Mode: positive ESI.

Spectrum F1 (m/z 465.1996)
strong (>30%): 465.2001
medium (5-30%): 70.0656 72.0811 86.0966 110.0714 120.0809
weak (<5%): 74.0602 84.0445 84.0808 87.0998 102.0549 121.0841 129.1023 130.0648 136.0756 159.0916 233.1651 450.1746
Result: C24H30N2NaO6+; most likely C24H30N2O6 as [M+Na]+. No structure assigned. Likely class: Cinnamic acids and derivatives. This ion alone may not settle the call. (p = 0.84). RT = 3.5 min.
Fragment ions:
465.2001 C24H30N2NaO6+ precursor
129.1023 C6H13N2O+
120.0809 C8H10N+
86.0966 C5H12N+
84.0808 C5H10N+
84.0445 C4H6NO+
74.0602 C3H8NO+
72.0811 C4H10N+
70.0656 C4H8N+

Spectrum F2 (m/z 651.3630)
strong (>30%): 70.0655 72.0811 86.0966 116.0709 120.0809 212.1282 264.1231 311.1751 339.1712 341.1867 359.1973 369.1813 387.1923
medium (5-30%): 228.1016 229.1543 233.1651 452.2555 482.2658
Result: Tentative composition C32H51N4O10+. (p = 0.64). RT = 3.4 min.
Fragment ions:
482.2658 C29H38O6+•
452.2555 C28H36O5+•
387.1923 C21H27N2O5+
369.1813 C21H25N2O4+
359.1973 C20H27N2O4+
341.1867 C20H25N2O3+
339.1712 C20H23N2O3+
311.1751 C19H23N2O2+
264.1231 C14H18NO4+
233.1651 C14H21N2O+
229.1543 C11H21N2O3+
228.1016 C14H14NO2+
212.1282 C11H18NO3+
120.0809 C8H10N+
116.0709 C5H10NO2+
86.0966 C5H12N+
72.0811 C4H10N+
70.0655 C4H8N+

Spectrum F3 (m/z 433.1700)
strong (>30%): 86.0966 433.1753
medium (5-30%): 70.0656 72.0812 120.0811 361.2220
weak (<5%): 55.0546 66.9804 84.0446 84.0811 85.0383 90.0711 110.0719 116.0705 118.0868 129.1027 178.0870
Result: Small ions: 129.1027 C6H13N2O+, 120.0811 C8H10N+, 116.0705 C5H10NO2+, 86.0966 C5H12N+, 84.0811 C5H10N+, 84.0446 C4H6NO+, 72.0812 C4H10N+, 70.0656 C4H8N+. Possible markers: 120.0811 (phenylalanine immonium), 86.0966 (leucine or isoleucine immonium), 70.0656 (proline immonium). RT = 3.6 min

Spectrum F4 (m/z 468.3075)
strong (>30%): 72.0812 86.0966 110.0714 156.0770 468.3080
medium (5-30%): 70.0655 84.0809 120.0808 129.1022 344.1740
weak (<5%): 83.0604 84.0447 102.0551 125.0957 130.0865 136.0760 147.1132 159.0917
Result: Tentative composition C24H42N3O6+. This scan alone may not settle the call. (p = 0.75). RT = 3.6 min.
Fragment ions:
468.3080 C24H42N3O6+ precursor
156.0770 C6H10N3O2+
136.0760 C8H10NO+
129.1022 C6H13N2O+
120.0808 C8H10N+
110.0714 C5H8N3+
86.0966 C5H12N+
84.0809 C5H10N+
72.0812 C4H10N+
70.0655 C4H8N+

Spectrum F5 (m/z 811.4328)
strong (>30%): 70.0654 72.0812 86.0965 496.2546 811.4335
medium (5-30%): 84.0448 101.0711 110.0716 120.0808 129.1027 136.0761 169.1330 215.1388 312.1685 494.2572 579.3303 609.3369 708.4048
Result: C38H60N8NaO10+; most likely C38H60N8O10 as [M+Na]+. No structure assigned. Likely class: Polypeptides. This ion alone may not settle the call. (p = 0.90). RT = 3.4 min.
Fragment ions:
811.4335 C38H60N8NaO10+ precursor
708.4048 C35H55N7NaO7+
215.1388 C10H19N2O3+
169.1330 C9H17N2O+
136.0761 C8H10NO+
129.1027 C6H13N2O+
120.0808 C8H10N+
110.0716 C5H8N3+
101.0711 C4H9N2O+
86.0965 C5H12N+
84.0448 C4H6NO+
72.0812 C4H10N+
70.0654 C4H8N+

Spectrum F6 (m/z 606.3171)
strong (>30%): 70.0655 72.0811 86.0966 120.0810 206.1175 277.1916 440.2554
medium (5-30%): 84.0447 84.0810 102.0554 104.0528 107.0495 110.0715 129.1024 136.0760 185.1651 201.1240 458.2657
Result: Small ions: 136.0760 C8H10NO+, 129.1024 C6H13N2O+, 120.0810 C8H10N+, 110.0715 C5H8N3+, 107.0495 C7H7O+, 102.0554 C4H8NO2+, 86.0966 C5H12N+, 84.0810 C5H10N+, 84.0447 C4H6NO+, 72.0811 C4H10N+, 70.0655 C4H8N+. Possible markers: 120.0810 (phenylalanine immonium), 86.0966 (leucine or isoleucine immonium), 84.0810 (lysine or pipecolate immonium). Ranked ion formulas (unconfirmed): C34H44N3O7+ (score 0.15, explains 96%). RT = 3.6 min

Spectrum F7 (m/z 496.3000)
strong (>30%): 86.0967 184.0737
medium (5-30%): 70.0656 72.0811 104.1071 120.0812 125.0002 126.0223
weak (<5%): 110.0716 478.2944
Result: C23H47NO8P+; most likely C23H46NO8P as [M+H]+. No structure assigned. Likely class: Glycerophospholipids. (p = 0.93). RT = 3.7 min.
Fragment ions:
478.2944 C23H45NO7P+
184.0737 C5H15NO4P+
125.0002 C2H6O4P+
120.0812 C8H10N+
104.1071 C5H14NO+
86.0967 C5H12N+
72.0811 C4H10N+
70.0656 C4H8N+

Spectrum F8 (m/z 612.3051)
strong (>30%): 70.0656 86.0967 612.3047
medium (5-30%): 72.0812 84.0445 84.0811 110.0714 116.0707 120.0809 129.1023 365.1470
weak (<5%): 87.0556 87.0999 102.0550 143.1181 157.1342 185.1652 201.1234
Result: Small ions: 129.1023 C6H13N2O+, 120.0809 C8H10N+, 116.0707 C5H10NO2+, 110.0714 C5H8N3+, 86.0967 C5H12N+, 84.0811 C5H10N+, 84.0445 C4H6NO+, 72.0812 C4H10N+, 70.0656 C4H8N+. Possible markers: 120.0809 (phenylalanine immonium), 86.0967 (leucine or isoleucine immonium), 70.0656 (proline immonium). RT = 3.8 min

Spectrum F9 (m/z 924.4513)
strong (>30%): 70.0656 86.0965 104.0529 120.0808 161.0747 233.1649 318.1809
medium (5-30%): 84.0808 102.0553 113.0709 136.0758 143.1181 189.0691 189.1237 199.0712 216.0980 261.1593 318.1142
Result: Small ions: 143.1181 C7H15N2O+, 136.0758 C8H10NO+, 120.0808 C8H10N+, 113.0709 C5H9N2O+, 102.0553 C4H8NO2+, 86.0965 C5H12N+, 84.0808 C5H10N+, 70.0656 C4H8N+. Possible markers: 120.0808 (phenylalanine immonium), 86.0965 (leucine or isoleucine immonium), 70.0656 (proline immonium). RT = 3.3 min

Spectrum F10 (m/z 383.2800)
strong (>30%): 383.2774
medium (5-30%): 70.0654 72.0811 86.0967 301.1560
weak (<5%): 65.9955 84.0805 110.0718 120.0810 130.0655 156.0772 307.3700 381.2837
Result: Small ions: 130.0655 C9H8N+, 120.0810 C8H10N+, 86.0967 C5H12N+, 84.0805 C5H10N+, 72.0811 C4H10N+, 70.0654 C4H8N+. Possible markers: 120.0810 (phenylalanine immonium), 86.0967 (leucine or isoleucine immonium), 70.0654 (proline immonium). RT = 3.7 min

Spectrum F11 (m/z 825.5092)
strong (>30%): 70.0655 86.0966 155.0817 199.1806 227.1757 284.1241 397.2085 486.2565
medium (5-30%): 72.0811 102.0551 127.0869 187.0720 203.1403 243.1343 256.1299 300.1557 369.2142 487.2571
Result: Tentative composition C39H69N8O11+. (p = 0.77). RT = 3.6 min.
Fragment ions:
486.2565 C21H36N5O8+
284.1241 C12H18N3O5+
243.1343 C11H19N2O4+
227.1757 C12H23N2O2+
203.1403 C9H19N2O3+
199.1806 C11H23N2O+
155.0817 C7H11N2O2+
127.0869 C6H11N2O+
102.0551 C4H8NO2+
86.0966 C5H12N+
72.0811 C4H10N+
70.0655 C4H8N+

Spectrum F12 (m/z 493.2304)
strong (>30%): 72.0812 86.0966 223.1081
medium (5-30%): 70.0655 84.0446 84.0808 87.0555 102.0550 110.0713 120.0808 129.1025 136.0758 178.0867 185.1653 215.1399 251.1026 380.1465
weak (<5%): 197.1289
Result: Small ions: 136.0758 C8H10NO+, 129.1025 C6H13N2O+, 120.0808 C8H10N+, 110.0713 C5H8N3+, 102.0550 C4H8NO2+, 87.0555 C3H7N2O+, 86.0966 C5H12N+, 84.0808 C5H10N+, 84.0446 C4H6NO+, 72.0812 C4H10N+, 70.0655 C4H8N+. Possible markers: 136.0758 (tyrosine immonium), 120.0808 (phenylalanine immonium), 86.0966 (leucine or isoleucine immonium). Ranked ion formulas (unconfirmed): C21H38N2O9P+ (score 0.12, explains 96%). RT = 3.4 min

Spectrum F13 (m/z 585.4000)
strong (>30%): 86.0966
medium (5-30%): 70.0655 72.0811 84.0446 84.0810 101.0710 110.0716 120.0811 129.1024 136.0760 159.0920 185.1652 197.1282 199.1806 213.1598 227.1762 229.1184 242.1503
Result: Tentatively CC(C)CC(N)C(=O)NC(C(=O)NC(CCC(N)=O)C(=O)NC(CC(C)C)C(=O)NC(CC(C)C)C(=O)O)C(C)C or a related isomer (C28H52N6O7, [M+H]+). Likely class: Carboxylic acids and derivatives. (p = 0.51). RT = 3.4 min.
Fragment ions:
242.1503 C11H20N3O3+
229.1184 C10H17N2O4+
227.1762 C12H23N2O2+
213.1598 C11H21N2O2+
199.1806 C11H23N2O+
197.1282 C10H17N2O2+
185.1652 C10H21N2O+
159.0920 C10H11N2+
136.0760 C8H10NO+
129.1024 C6H13N2O+
120.0811 C8H10N+
110.0716 C5H8N3+
101.0710 C4H9N2O+
86.0966 C5H12N+
84.0810 C5H10N+
84.0446 C4H6NO+
72.0811 C4H10N+
70.0655 C4H8N+

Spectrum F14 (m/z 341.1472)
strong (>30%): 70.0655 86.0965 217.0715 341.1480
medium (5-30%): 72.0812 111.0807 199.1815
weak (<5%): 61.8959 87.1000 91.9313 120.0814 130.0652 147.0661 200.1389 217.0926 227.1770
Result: Tentative composition C17H22N2NaO4+. This scan alone may not settle the call. (p = 0.89). RT = 3.5 min.
Possible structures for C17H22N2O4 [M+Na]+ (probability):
Noopept, CCOC(=O)CNC(=O)C1CCCN1C(=O)Cc1ccccc1: 10%
something else: 90%
Fragment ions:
341.1480 C17H22N2NaO4+ precursor
217.0715 C10H12NNaO3+•
147.0661 C6H11O4+
130.0652 C9H8N+
120.0814 C8H10N+
111.0807 C7H11O+
86.0965 C5H12N+
72.0812 C4H10N+
70.0655 C4H8N+

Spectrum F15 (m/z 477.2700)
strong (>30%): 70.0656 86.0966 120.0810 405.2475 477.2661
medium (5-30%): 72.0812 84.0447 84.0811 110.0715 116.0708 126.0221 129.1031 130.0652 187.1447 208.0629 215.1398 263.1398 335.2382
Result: Small ions: 130.0652 C9H8N+, 129.1031 C6H13N2O+, 120.0810 C8H10N+, 116.0708 C5H10NO2+, 110.0715 C5H8N3+, 86.0966 C5H12N+, 84.0811 C5H10N+, 84.0447 C4H6NO+, 72.0812 C4H10N+, 70.0656 C4H8N+. Possible markers: 130.0652 (indole methylene), 120.0810 (phenylalanine immonium), 84.0811 (lysine or pipecolate immonium). RT = 3.8 min

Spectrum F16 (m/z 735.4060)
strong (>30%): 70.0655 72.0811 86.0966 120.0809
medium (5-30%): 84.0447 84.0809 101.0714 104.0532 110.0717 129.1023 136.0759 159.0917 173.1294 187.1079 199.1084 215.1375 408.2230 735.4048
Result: Small ions: 159.0917 C10H11N2+, 136.0759 C8H10NO+, 129.1023 C6H13N2O+, 120.0809 C8H10N+, 101.0714 C4H9N2O+, 86.0966 C5H12N+, 84.0809 C5H10N+, 84.0447 C4H6NO+, 72.0811 C4H10N+, 70.0655 C4H8N+. Possible markers: 120.0809 (phenylalanine immonium), 84.0809 (lysine or pipecolate immonium), 84.0447 (glutamate or glutamine fragment). RT = 3.4 min

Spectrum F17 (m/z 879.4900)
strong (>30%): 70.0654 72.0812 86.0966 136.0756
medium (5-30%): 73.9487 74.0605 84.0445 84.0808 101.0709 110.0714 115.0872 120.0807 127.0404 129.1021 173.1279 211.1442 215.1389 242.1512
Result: Tentative composition C45H65N8O10+. What was isolated is the M+2 isotope of that ion. (p = 0.51). RT = 3.4 min

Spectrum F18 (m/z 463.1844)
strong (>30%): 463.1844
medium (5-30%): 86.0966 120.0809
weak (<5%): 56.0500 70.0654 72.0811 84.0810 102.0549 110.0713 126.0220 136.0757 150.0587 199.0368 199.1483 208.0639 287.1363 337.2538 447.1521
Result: Tentatively Diferuloyl putrescine, COc1cc(C=CC(=O)NCCCCNC(=O)C=Cc2ccc(O)c(OC)c2)ccc1O (C24H28N2O6, [M+Na]+). Likely class: Cinnamic acids and derivatives. (p = 0.65). RT = 3.6 min.
Possible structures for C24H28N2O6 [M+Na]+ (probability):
Diferuloyl putrescine, COc1cc(C=CC(=O)NCCCCNC(=O)C=Cc2ccc(O)c(OC)c2)ccc1O: 65%
COc1ccc(C=CC(=O)NCCCCNC(=O)C=Cc2ccc(OC)c(O)c2)cc1O: 5%
something else: 30%
Fragment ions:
463.1844 C24H28N2NaO6+ precursor
447.1521 C23H24N2NaO6+
287.1363 C14H20N2NaO3+
199.1483 C15H19+
199.0368 C10H8NaO3+
136.0757 C8H10NO+
120.0809 C8H10N+
102.0549 C4H8NO2+
86.0966 C5H12N+
84.0810 C5H10N+
72.0811 C4H10N+
70.0654 C4H8N+
56.0500 C3H6N+

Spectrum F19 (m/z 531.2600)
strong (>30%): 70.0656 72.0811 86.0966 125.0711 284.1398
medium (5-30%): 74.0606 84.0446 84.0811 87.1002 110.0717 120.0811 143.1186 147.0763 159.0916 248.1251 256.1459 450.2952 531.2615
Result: Small ions: 159.0916 C10H11N2+, 147.0763 C5H11N2O3+, 143.1186 C7H15N2O+, 125.0711 C6H9N2O+, 120.0811 C8H10N+, 86.0966 C5H12N+, 84.0811 C5H10N+, 84.0446 C4H6NO+, 74.0606 C3H8NO+, 72.0811 C4H10N+, 70.0656 C4H8N+. Possible markers: 159.0916 (tryptophan immonium), 120.0811 (phenylalanine immonium), 86.0966 (leucine or isoleucine immonium). RT = 3.8 min

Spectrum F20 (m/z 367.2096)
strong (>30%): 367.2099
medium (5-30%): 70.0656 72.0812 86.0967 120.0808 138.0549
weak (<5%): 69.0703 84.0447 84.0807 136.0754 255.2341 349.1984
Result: Mass differences fit H2O to 349.1984. Small ions: 120.0808 C8H10N+, 86.0967 C5H12N+, 84.0807 C5H10N+, 84.0447 C4H6NO+, 72.0812 C4H10N+, 70.0656 C4H8N+, 69.0703 C5H9+. Possible markers: 120.0808 (phenylalanine immonium), 86.0967 (leucine or isoleucine immonium), 70.0656 (proline immonium). RT = 3.5 min

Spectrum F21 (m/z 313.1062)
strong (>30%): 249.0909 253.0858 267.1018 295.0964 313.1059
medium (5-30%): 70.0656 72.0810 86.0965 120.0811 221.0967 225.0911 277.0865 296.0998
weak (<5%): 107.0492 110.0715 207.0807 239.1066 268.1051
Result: Mass differences fit H2O to 295.0964, CH2O2 to 267.1018, C2H4O2 to 253.0858, CH2O2 + H2O to 249.0909. Small ions: 120.0811 C8H10N+, 86.0965 C5H12N+, 72.0810 C4H10N+, 70.0656 C4H8N+. Possible markers: 86.0965 (leucine or isoleucine immonium). Ranked ion formulas (unconfirmed): C10H21N2O7S+ (score 0.29, explains 87%); C13H18ClN4O3+ (score 0.08, explains 86%). RT = 3.3 min

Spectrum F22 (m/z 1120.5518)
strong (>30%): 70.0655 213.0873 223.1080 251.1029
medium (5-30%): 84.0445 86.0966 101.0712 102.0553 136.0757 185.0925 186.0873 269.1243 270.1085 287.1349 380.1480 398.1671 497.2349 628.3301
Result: Small ions: 136.0757 C8H10NO+, 102.0553 C4H8NO2+, 101.0712 C4H9N2O+, 86.0966 C5H12N+, 84.0445 C4H6NO+, 70.0655 C4H8N+. Possible markers: 136.0757 (tyrosine immonium), 70.0655 (proline immonium). RT = 3.3 min

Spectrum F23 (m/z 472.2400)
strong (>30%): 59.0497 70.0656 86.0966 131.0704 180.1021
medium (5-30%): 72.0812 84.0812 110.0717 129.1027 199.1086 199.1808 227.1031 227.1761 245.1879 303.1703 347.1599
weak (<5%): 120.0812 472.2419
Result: Tentative composition C20H34N5O8+. The call may need more than this one scan. (p = 0.53). RT = 3.8 min.
Fragment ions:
472.2419 C20H34N5O8+ precursor
347.1599 C18H23N2O5+
303.1703 C17H23N2O3+
245.1879 C15H23N3+•
227.1761 C12H23N2O2+
227.1031 C10H15N2O4+
199.1808 C11H23N2O+
199.1086 C9H15N2O3+
180.1021 C10H14NO2+
131.0704 C6H11O3+
129.1027 C6H13N2O+
120.0812 C8H10N+
110.0717 C5H8N3+
86.0966 C5H12N+
84.0812 C5H10N+
72.0812 C4H10N+
70.0656 C4H8N+
59.0497 C3H7O+

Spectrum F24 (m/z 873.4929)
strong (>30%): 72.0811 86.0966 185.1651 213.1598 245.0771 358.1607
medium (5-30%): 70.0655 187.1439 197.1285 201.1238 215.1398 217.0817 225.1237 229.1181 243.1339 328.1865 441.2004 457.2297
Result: Tentative composition C39H69N8O14+. (p = 0.62). RT = 3.3 min.
Fragment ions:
328.1865 C15H26N3O5+
245.0771 C9H13N2O6+
243.1339 C11H19N2O4+
229.1181 C10H17N2O4+
225.1237 C11H17N2O3+
217.0817 C8H13N2O5+
215.1398 C10H19N2O3+
213.1598 C11H21N2O2+
201.1238 C9H17N2O3+
197.1285 C10H17N2O2+
187.1439 C9H19N2O2+
185.1651 C10H21N2O+
86.0966 C5H12N+
72.0811 C4H10N+
70.0655 C4H8N+

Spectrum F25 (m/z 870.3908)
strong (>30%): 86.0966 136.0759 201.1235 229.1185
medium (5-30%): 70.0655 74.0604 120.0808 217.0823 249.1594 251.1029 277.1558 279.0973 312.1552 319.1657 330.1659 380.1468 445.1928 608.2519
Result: Tentative composition C38H60N7O14S+. (p = 0.65). RT = 3.5 min.
Fragment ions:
330.1659 C14H24N3O6+
312.1552 C14H22N3O5+
279.0973 C13H15N2O5+
277.1558 C15H21N2O3+
251.1029 C12H15N2O4+
249.1594 C14H21N2O2+
229.1185 C10H17N2O4+
217.0823 C8H13N2O5+
201.1235 C9H17N2O3+
136.0759 C8H10NO+
120.0808 C8H10N+
86.0966 C5H12N+
74.0604 C3H8NO+
70.0655 C4H8N+

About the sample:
Organism or sample type: Mus musculus
Instrument: Q Exactive
Preparation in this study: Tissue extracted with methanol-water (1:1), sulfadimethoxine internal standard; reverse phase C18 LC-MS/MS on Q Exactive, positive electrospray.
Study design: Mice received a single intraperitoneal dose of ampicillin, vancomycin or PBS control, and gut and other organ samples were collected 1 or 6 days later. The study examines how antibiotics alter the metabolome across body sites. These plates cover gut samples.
Extract: methanol-water (1:1)
Method: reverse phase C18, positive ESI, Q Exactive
Dataset: ABX 3D Mouse Plates 1-16
Tags: 3DMouse
